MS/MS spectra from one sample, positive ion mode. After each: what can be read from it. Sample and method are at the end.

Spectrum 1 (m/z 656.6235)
60.0450  961 C2H6NO+
69.0702  89 C5H9+
71.0861  104 C5H11+
81.0700  87 C6H9+
83.0857  85 C6H11+
86.0602  88 C4H8NO+
87.0444  83 C4H7O2+
89.0599  160
133.0863  107
264.2685  380 C18H34N+
282.2794  999 C18H36NO+
300.2899  323 C18H38NO2+
374.7034  85
638.6113  352 C40H80NO4+ (H2O lost)
Which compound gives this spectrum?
A weak lead: Cer 40:0;O4, C40H81NO5, [M+H]+. Retention time: 6.1 min.

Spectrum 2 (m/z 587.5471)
57.0342  38 C3H5O+
57.0704  36 C4H9+
59.0497  82 C3H7O+
89.0603  40
104.9841  38
181.1646  36
202.0633  41
266.2083  38 C14H29NNaO2+
283.2629  166 C18H35O2+
306.1133  44
587.5505  999 C36H72N2NaO2+ precursor
Which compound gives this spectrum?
Tentatively N-[2-(hexadecanoylamino)ethyl]octadecanamide, CCCCCCCCCCCCCCCCCC(=O)NCCNC(=O)CCCCCCCCCCCCCCC or a related isomer (C36H72N2O2, [M+Na]+). Another ion of the same compound would help confirm this. Retention time: 6.2 min.

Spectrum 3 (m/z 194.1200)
58.0656  143 C3H8N+ (C8H8O2 lost)
59.0497  57 C3H7O+ (C8H9NO lost)
89.0599  472
99.0555  112
112.0507  35
133.0862  115
135.0443  451 C8H7O2+ (C3H9N lost)
135.0910  20
135.1163  33 C10H15+ (CHNO2 lost)
136.0480  34
136.0871  61
149.0604  30 C9H9O2+ (C2H7N lost)
178.0983  25
194.1176  999 C11H16NO2+ precursor
Best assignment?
Likely formula C11H15NO2 ([M+H]+, ion C11H16NO2+). Retention time: 6.2 min.

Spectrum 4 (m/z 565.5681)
59.0503  104
281.2952  275 C18H37N2+
282.2787  999 C18H36NO+
283.2826  169
299.3057  208 C18H39N2O+
309.3265  290 C20H41N2+
310.3095  988 C20H40NO+
311.3135  199
327.3372  208 C20H43N2O+
328.3404  45
565.5684  83 C36H73N2O2+ precursor
What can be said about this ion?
[M+H]+ of C36H72N2O2; probably N-[2-(hexadecanoylamino)ethyl]octadecanamide, CCCCCCCCCCCCCCCCCC(=O)NCCNC(=O)CCCCCCCCCCCCCCC or a near isomer. Class: Fatty Acyls. Retention time: 6.2 min.
Structure candidates for C36H72N2O2 [M+H]+, most likely first: N-[2-(hexadecanoylamino)ethyl]octadecanamide, CCCCCCCCCCCCCCCCCC(=O)NCCNC(=O)CCCCCCCCCCCCCCC, p=73%; none of these, p=27%

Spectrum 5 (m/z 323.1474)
87.0442  313 C4H7O2+
115.0758  80 C6H11O2+
143.0492  45 C10H7O+ (C5H17NaO5 lost)
251.1263  59 C12H20NaO4+ (C3H4O2 lost)
287.2379  68
305.2486  62
323.1476  999 C15H24NaO6+ precursor
Which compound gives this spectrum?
Tentative composition C15H24NaO6+. A better scan would help confirm this. Retention time: 6.2 min.

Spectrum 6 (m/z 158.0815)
57.0704  41 C4H9+ (C3H3NO3 lost)
73.0288  999 C3H5O2+ (C4H7NO lost)
86.0602  302 C4H8NO+ (C3H4O2 lost)
87.0442  140 C4H7O2+ (C3H5NO lost)
90.9768  428
102.0915  225 C5H12NO+ (C2O2 lost)
112.0762  51 C6H10NO+ (CH2O2 lost)
158.0815  748 C7H12NO3+ precursor
Best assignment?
Tentative composition C7H12NO3+. Retention time: 6.3 min.

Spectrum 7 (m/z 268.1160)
73.0289  87 C3H5O2+ (C8H14NNaO3 lost)
87.0442  499 C4H7O2+ (C7H12NNaO3 lost)
90.9768  371
98.9843  151
101.0599  595 C5H9O2+ (C6H10NNaO3 lost)
132.9872  83
158.9639  78
172.0970  717 C8H14NO3+ (C3H5NaO2 lost)
173.1016  77
186.1128  999 C9H16NO3+ (C2H3NaO2 lost)
187.1170  100
194.0788  59 C8H13NNaO3+ (C3H6O2 lost)
268.1156  242 C11H19NNaO5+ precursor
Best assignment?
Likely formula C11H19NO5 ([M+Na]+, ion C11H19NNaO5+). Another ion of the same compound would help confirm this. Retention time: 6.5 min.

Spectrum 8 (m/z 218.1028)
73.0288  625 C3H5O2+ (C6H11NO3 lost)
80.9481  445
82.9452  250
86.0602  197 C4H8NO+ (C5H8O4 lost)
87.0442  679 C4H7O2+ (C5H9NO3 lost)
90.9768  216
101.0596  63 C5H9O2+ (C4H7NO3 lost)
120.9874  89
148.9824  215
158.0815  999 C7H12NO3+ (C2H4O2 lost)
159.0847  75
172.0971  165 C8H14NO3+ (CH2O2 lost)
Which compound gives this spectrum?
Likely formula C9H15NO5 ([M+H]+, ion C9H16NO5+). Retention time: 6.5 min.
Structure candidates for C9H15NO5 [M+H]+, most likely first: 2-[2-acetyloxyethyl(formyl)amino]ethyl acetate, CC(=O)OCCN(C=O)CCOC(C)=O, p=11%; none of these, p=89%

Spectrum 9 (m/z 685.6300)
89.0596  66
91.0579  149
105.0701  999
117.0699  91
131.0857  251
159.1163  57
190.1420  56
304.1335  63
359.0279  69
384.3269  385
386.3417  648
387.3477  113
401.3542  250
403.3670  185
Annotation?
Small ions: 159.1163 C12H15+, 131.0857 C10H11+, 117.0699 C9H9+, 105.0701 C8H9+, 89.0596 C4H9O2+. Retention time: 6.5 min.

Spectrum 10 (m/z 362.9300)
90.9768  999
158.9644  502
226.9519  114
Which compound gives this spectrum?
Probably not a sample metabolite as such: salt cluster ion, C2H9O10SNa6+. Retention time: 6.5 min.

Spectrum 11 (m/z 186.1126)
57.0341  43 C3H5O+ (C6H11NO2 lost)
60.0449  56 C2H6NO+ (C7H10O2 lost)
87.0443  257 C4H7O2+ (C5H9NO lost)
88.0219  50
101.0599  999 C5H9O2+ (C4H7NO lost)
114.9565  41
116.1069  57 C6H14NO+ (C3H2O2 lost)
117.9796  69
119.9754  49
121.9664  173
126.0914  40 C7H12NO+ (C2H4O2 lost)
186.1131  306 C9H16NO3+ precursor
What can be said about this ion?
Tentative composition C9H16NO3+. Retention time: 6.5 min.

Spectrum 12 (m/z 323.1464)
59.0497  20 C3H7O+
87.0442  132 C4H7O2+
109.0643  18 C7H9O+
113.0600  18 C6H9O2+
115.0753  28 C6H11O2+
149.0502  22
155.2040  23
172.0974  49
182.1812  22
186.1124  22
251.1251  96 C12H20NaO4+ (C3H4O2 lost)
255.0578  40
305.1724  23
323.1465  999 C15H24NaO6+ precursor
Annotation?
Tentative composition C15H24NaO6+. A better scan would help confirm this. Retention time: 6.6 min.

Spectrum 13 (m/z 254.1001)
87.0442  541 C4H7O2+ (C6H10NNaO3 lost)
172.0971  999 C8H14NO3+ (C2H3NaO2 lost)
173.1010  89
194.0790  66 C8H13NNaO3+ (C2H4O2 lost)
254.1001  141 C10H17NNaO5+ precursor
Best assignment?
[M+Na]+ of C10H17NO5; best candidate, uncertain: 2-[acetyl(2-acetyloxyethyl)amino]ethyl acetate, CC(=O)OCCN(CCOC(C)=O)C(C)=O. Class: Carboxylic acids and derivatives. Retention time: 6.6 min.
Structure candidates for C10H17NO5 [M+Na]+, most likely first: 2-[acetyl(2-acetyloxyethyl)amino]ethyl acetate, CC(=O)OCCN(CCOC(C)=O)C(C)=O, p=65%; none of these, p=35%

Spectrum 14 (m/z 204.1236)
73.0287  135 C3H5O2+ (C6H13NO2 lost)
87.0443  999 C4H7O2+ (C5H11NO2 lost)
88.0475  64
90.9769  54
130.0862  44 C6H12NO2+ (C3H6O2 lost)
144.1021  286 C7H14NO2+ (C2H4O2 lost)
158.0814  122 C7H12NO3+ (C2H6O lost)
162.9980  55
204.1241  180 C9H18NO4+ precursor
Best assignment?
Tentative composition C9H18NO4+. Retention time: 6.6 min.

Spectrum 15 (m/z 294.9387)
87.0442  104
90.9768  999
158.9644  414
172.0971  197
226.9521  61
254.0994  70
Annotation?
Reads as inorganic or metal-containing ion. Retention time: 6.7 min.

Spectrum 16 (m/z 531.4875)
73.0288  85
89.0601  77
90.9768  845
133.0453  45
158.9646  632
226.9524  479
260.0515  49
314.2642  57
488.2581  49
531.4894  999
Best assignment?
Ion formula C32H64N2NaO2+; adduct and structure open. Another ion of the same compound would help confirm this. Much of the strong signal is not assigned to this ion. Retention time: 6.7 min.

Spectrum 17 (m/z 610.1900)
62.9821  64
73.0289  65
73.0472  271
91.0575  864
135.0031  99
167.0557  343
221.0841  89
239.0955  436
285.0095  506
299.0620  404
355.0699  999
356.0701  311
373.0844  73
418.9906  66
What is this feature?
Reads as siloxane background ion. Retention time: 6.7 min.

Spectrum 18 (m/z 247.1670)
73.0287  49
87.0442  329
101.0599  152
124.0871  999 C6H10N3+ (C6H9N3 lost)
125.0907  64
172.0973  155
186.1127  115
Best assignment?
Tentative composition C12H19N6+. The call may need more than this one scan. Retention time: 6.7 min.

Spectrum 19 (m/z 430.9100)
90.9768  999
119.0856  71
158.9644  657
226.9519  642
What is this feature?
Reads as inorganic or metal-containing ion. Retention time: 6.7 min.

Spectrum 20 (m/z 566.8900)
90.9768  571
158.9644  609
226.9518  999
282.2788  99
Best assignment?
Reads as inorganic or metal-containing ion. Retention time: 6.7 min.

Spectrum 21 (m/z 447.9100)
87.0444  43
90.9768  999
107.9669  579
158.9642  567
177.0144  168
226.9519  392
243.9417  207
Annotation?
Reads as inorganic or metal-containing ion. Retention time: 6.8 min.

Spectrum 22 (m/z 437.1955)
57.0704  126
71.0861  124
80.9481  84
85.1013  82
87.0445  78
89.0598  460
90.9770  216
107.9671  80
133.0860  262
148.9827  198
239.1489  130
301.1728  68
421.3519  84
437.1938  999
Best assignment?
Small ions: 133.0860 C6H13O3+, 89.0598 C4H9O2+, 87.0445 C4H7O2+, 85.1013 C6H13+, 71.0861 C5H11+, 57.0704 C4H9+. Retention time: 6.8 min.

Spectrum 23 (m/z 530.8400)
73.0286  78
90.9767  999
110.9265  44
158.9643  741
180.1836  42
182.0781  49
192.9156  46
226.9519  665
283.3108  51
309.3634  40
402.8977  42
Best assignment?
Probably not a sample metabolite as such: salt cluster ion, C5H9O12Cl2Na7K+. Retention time: 6.8 min.

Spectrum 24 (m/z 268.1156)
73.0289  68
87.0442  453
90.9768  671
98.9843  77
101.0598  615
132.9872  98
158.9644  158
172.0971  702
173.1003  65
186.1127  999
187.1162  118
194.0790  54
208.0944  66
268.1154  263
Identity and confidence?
Small ions: 172.0971 C8H14NO3+, 101.0598 C5H9O2+, 87.0442 C4H7O2+, 73.0289 C3H5O2+. Retention time: 6.8 min.

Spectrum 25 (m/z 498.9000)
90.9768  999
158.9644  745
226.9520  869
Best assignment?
Probably not a sample metabolite as such: salt cluster ion, C7H3O10F6Na6+. Retention time: 6.8 min.

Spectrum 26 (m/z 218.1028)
73.0288  588 C3H5O2+ (C6H11NO3 lost)
80.9481  753
82.9451  454
86.0603  166 C4H8NO+ (C5H8O4 lost)
87.0442  643 C4H7O2+ (C5H9NO3 lost)
90.9768  375
101.0599  171 C5H9O2+ (C4H7NO3 lost)
107.9668  63
120.9877  133
144.1021  47 C7H14NO2+ (C2H2O3 lost)
148.9826  253
158.0815  999 C7H12NO3+ (C2H4O2 lost)
159.0845  77
172.0971  162 C8H14NO3+ (CH2O2 lost)
What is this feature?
Likely formula C9H15NO5 ([M+H]+, ion C9H16NO5+). Retention time: 6.8 min.
Structure candidates for C9H15NO5 [M+H]+, most likely first: 2-[2-acetyloxyethyl(formyl)amino]ethyl acetate, CC(=O)OCCN(C=O)CCOC(C)=O, p=11%; none of these, p=89%

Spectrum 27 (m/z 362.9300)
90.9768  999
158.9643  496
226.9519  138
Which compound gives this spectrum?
Probably not a sample metabolite as such: salt cluster ion, C2H9O10SNa6+. Retention time: 6.8 min.

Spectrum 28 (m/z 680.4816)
57.0704  236 C4H9+
327.0777  158 C18H16O4P+
383.1415  448 C22H24O4P+
384.1451  59
439.2051  596 C26H32O4P+
440.2062  189
495.2658  999 C30H40O4P+ (C12H27N lost)
496.2695  269
551.3281  519 C34H48O4P+ (C8H19N lost)
552.3320  159
607.3909  480 C38H56O4P+ (C4H11N lost)
608.3964  222
663.4541  221 C42H64O4P+ (NH3 lost)
664.4585  61
What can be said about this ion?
[M+NH4]+ of C42H63O4P, probably Tris(2,4-di-tert-butylphenyl)phosphate, CC(C)(C)c1ccc(OP(=O)(Oc2ccc(C(C)(C)C)cc2C(C)(C)C)Oc2ccc(C(C)(C)C)cc2C(C)(C)C)c(C(C)(C)C)c1. Class: Organic phosphoric acids and derivatives. Retention time: 6.9 min.
Structure candidates for C42H63O4P [M+NH4]+, most likely first: Tris(2,4-di-tert-butylphenyl)phosphate, CC(C)(C)c1ccc(OP(=O)(Oc2ccc(C(C)(C)C)cc2C(C)(C)C)Oc2ccc(C(C)(C)C)cc2C(C)(C)C)c(C(C)(C)C)c1, p=86%; none of these, p=14%

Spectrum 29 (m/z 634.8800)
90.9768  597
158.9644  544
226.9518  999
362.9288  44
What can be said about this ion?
Reads as inorganic or metal-containing ion. Retention time: 6.9 min.

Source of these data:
Organism: Homo sapiens
Acquired on: Q Exactive
Time: day 2
Method: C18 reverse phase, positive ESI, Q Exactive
Material: arm skin swab
Extract: ethanol-water (9:1)
